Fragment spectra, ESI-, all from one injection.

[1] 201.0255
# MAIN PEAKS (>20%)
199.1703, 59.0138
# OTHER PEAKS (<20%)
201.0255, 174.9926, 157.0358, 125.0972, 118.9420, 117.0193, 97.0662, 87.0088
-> Unassigned. The spectrum may be mixed. It comes off at 2.6 min. Collision energy 30.

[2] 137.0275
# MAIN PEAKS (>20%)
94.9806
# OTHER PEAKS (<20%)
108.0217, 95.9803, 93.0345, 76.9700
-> Formula candidates: C4H9O3S- (56% of fragment height). Precursor loses C3H6 to 94.9806. The spectrum may be mixed. It comes off at 2.6 min. Collision energy 30.

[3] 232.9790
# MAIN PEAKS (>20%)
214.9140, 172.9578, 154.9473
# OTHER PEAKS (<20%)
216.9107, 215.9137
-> Likely inorganic or metal-containing ion. The spectrum may be mixed. It comes off at 2.7 min. Collision energy 30.

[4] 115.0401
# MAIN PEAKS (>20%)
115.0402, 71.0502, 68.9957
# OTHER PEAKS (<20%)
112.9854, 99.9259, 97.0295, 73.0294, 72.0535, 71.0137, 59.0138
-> Likely formula C5H8O3 ([M-H]-, ion C5H7O3-). The spectrum may be mixed. It comes off at 2.7 min. Collision energy 30.

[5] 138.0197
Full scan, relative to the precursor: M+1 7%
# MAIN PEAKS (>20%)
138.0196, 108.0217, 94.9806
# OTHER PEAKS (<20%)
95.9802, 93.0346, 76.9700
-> The ion is C6H4NO3-. Much of the strong signal is not assigned to this ion. It comes off at 2.7 min. Collision energy 30.

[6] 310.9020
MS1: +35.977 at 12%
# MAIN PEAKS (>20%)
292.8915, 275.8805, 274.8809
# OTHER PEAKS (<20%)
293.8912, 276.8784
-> Likely inorganic or metal-containing ion. It comes off at 2.7 min. Collision energy 30.

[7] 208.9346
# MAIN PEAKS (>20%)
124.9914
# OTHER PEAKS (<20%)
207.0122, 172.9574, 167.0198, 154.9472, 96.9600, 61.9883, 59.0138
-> Formula candidates: C5H3Cl2N2OS- (37% of fragment height). It comes off at 2.7 min. Collision energy 30.

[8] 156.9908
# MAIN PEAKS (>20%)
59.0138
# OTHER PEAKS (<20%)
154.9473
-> Precursor loses H3PO4 to 59.0138. By mass alone: 59.0138 C2H3O2-. The spectrum may be mixed. It comes off at 2.7 min. Collision energy 30.

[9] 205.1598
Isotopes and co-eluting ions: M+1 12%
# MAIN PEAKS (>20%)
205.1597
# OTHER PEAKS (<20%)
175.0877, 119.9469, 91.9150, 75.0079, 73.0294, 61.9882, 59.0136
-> Ion formula probably C14H21O-. This scan alone may not settle the call. It comes off at 2.7 min. Collision energy 30.

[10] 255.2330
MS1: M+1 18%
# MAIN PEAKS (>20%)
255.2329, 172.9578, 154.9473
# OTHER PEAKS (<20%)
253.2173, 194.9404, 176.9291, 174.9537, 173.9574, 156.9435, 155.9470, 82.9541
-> The ion is C16H31O2-. It comes off at 2.7 min. Collision energy 30.

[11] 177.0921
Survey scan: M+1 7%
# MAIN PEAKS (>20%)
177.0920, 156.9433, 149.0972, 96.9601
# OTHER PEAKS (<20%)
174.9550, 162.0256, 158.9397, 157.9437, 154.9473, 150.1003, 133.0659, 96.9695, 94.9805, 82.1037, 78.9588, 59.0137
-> Likely formula C11H14O2 ([M-H]-, ion C11H13O2-). It comes off at 2.7 min. Collision energy 30.

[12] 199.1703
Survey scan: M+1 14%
# MAIN PEAKS (>20%)
199.1702 [C12H23O2- (precursor)], 59.0138 [C2H3O2- (C10H20 lost)]
# OTHER PEAKS (<20%)
157.0358, 155.1082 [C9H15O2- (C3H8 lost)], 125.0971 [C8H13O- (C4H10O lost)], 118.9419, 112.9855, 103.9765, 87.0086, 61.9882
-> Likely formula C12H24O2 ([M-H]-, ion C12H23O2-). It comes off at 2.8 min. Collision energy 30.

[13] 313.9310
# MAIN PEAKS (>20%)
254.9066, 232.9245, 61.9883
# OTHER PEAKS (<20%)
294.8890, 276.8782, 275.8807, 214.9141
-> Probably not a sample metabolite as such: salt cluster ion, C2H8NO8SNa3K-. It comes off at 2.8 min. Collision energy 30.

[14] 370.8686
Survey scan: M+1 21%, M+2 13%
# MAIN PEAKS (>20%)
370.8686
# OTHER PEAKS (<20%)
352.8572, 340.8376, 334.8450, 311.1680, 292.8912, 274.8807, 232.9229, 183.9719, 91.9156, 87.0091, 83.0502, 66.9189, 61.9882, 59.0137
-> Probably not a sample metabolite as such: salt cluster ion, C2H4N2O10Cl2Na2K-. It comes off at 2.8 min. Collision energy 30.

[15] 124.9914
# MAIN PEAKS (>20%)
124.9914 [C2H5O4S- (precursor)], 96.9601 [HO4S- hydrogen sulfate], 59.0138 [C2H3O2- (H2O2S lost)]
# OTHER PEAKS (<20%)
68.9958
-> [M-H]- of C2H6O4S, probably Ethyl sulfate, CCOS(=O)(=O)O. Class: Organic sulfuric acids and derivatives. It comes off at 2.8 min. Collision energy 30.
Ranked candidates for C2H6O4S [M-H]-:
  Ethyl sulfate, CCOS(=O)(=O)O 0.88
  other 0.12

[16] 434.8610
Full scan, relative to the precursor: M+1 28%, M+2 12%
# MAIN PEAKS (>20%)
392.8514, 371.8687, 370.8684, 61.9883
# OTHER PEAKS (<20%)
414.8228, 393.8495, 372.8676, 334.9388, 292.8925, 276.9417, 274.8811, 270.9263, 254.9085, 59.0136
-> Likely inorganic or metal-containing ion. It comes off at 2.8 min. Collision energy 30.

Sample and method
Instrument: Thermo Q Exactive Orbitrap
Study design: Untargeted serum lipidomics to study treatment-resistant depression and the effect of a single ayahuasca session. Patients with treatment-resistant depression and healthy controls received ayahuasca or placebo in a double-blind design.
Sample metadata: run type: pooled QC; material: Blood (serum); chromatography: Reversed phase; ACQUITY UPLC BEH C18 (50 x 2.1 mm, 1.7 µm)
Project: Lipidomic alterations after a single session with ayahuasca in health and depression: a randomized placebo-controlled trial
